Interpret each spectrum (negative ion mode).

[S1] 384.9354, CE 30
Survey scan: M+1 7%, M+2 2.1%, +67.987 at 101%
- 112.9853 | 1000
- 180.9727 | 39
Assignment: Likely salt cluster ion: C6O6F9Na2-. Elutes at 15.5 min.

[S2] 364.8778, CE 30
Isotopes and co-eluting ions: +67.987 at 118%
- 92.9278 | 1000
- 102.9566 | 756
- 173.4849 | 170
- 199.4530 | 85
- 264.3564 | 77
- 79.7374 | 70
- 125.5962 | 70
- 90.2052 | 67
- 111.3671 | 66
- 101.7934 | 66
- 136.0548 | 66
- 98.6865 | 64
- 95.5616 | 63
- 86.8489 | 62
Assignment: Reads as inorganic or metal-containing ion. This scan alone may not settle the call. Elutes at 15.6 min.

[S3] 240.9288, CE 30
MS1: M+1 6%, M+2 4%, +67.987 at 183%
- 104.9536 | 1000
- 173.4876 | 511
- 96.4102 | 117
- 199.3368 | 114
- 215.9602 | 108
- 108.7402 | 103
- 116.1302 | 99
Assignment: Reads as inorganic or metal-containing ion. This scan alone may not settle the call. Elutes at 15.6 min.

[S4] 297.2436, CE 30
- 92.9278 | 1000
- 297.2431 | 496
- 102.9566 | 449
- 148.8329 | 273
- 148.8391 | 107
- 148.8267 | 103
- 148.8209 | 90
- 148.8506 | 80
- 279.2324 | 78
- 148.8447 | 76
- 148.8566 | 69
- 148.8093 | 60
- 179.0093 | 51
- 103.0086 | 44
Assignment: Reads as inorganic or metal-containing ion. The spectrum may be mixed. Elutes at 15.6 min.

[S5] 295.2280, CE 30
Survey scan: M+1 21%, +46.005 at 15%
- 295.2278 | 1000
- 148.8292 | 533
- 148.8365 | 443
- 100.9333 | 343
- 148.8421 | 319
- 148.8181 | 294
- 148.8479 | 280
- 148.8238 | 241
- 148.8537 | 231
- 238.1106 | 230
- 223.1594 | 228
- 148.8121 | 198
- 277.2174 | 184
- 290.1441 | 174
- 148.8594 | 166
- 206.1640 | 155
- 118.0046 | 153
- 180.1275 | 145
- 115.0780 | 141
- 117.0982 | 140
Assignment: Best ion formula, uncertain: C18H31O3-. This scan alone may not settle the call. Some main peaks are unassigned, so the spectrum may be mixed. Elutes at 15.6 min.

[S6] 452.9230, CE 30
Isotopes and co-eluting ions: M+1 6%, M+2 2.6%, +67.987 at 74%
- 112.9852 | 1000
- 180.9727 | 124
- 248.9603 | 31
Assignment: Likely salt cluster ion: C7H7O14Na6-. Elutes at 15.6 min.

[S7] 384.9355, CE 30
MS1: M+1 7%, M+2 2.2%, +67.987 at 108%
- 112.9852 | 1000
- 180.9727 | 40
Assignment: Likely salt cluster ion: C6O6F9Na2-. Elutes at 15.6 min.

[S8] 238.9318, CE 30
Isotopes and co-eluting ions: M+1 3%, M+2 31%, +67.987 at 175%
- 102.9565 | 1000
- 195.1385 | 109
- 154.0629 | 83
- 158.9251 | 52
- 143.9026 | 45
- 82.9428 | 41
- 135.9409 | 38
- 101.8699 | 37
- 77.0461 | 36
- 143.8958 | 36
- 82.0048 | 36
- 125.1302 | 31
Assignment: Reads as inorganic or metal-containing ion. Elutes at 15.6 min.

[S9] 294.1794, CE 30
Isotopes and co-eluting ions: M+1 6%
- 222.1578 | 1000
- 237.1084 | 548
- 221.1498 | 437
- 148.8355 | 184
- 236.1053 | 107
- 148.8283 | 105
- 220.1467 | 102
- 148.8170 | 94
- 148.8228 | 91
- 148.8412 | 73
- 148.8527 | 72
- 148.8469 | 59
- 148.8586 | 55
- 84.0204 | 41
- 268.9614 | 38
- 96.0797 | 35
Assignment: Composition C17H25O4-; not identified further. The selected precursor is its M+1 isotope peak. Elutes at 15.7 min.

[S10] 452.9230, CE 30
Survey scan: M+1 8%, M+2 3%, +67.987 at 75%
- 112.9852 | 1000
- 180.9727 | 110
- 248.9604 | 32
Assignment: Likely salt cluster ion: C7H7O14Na6-. Elutes at 15.7 min.

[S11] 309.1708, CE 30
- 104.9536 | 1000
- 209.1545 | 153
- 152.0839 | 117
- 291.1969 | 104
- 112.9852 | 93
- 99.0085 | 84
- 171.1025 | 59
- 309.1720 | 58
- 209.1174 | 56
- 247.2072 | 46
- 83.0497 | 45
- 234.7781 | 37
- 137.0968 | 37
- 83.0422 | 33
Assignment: Best ion formula, uncertain: C17H25O5-. This spectrum alone may not be enough to confirm it. Some main peaks are unassigned, so the spectrum may be mixed. The spectrum may be mixed. Elutes at 15.7 min.

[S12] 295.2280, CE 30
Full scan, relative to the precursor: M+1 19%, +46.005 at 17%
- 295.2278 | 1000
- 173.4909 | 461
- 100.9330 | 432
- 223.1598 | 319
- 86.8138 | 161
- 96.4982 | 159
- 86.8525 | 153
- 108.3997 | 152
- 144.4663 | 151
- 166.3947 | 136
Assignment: Best ion formula, uncertain: C18H31O3-. This scan alone may not settle the call. Some main peaks are unassigned, so the spectrum may be mixed. Elutes at 15.7 min.

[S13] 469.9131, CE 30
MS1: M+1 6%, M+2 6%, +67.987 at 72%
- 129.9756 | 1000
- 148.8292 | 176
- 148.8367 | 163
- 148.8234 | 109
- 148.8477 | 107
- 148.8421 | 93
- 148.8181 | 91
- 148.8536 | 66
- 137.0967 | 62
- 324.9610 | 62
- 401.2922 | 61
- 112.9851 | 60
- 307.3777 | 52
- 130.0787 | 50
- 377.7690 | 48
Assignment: Reads as inorganic or metal-containing ion. Elutes at 15.8 min.

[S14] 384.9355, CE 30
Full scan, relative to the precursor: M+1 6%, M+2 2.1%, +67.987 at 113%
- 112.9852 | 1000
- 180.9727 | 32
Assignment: Likely salt cluster ion: C6O6F9Na2-. Elutes at 15.8 min.

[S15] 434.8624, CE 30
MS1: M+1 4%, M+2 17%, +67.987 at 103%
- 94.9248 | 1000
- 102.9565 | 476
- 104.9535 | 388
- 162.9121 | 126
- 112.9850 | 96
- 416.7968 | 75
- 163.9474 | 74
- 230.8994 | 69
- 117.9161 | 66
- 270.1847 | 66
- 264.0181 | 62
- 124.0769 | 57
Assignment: Reads as inorganic or metal-containing ion. Elutes at 15.8 min.

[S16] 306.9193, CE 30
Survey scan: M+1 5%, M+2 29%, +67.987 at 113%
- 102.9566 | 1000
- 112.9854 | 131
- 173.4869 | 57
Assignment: Likely salt cluster ion: C4H4O8ClNa4-. Elutes at 15.8 min.

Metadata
Organism: Helicoverpa armigera
Instrument: Thermo Fusion Tribrid Orbitrap
Time: early response (0.5-6 h)
Material: whole larvae
Medium: artificial diet
Method: negative mode
Treatment: artificial diet (control)
This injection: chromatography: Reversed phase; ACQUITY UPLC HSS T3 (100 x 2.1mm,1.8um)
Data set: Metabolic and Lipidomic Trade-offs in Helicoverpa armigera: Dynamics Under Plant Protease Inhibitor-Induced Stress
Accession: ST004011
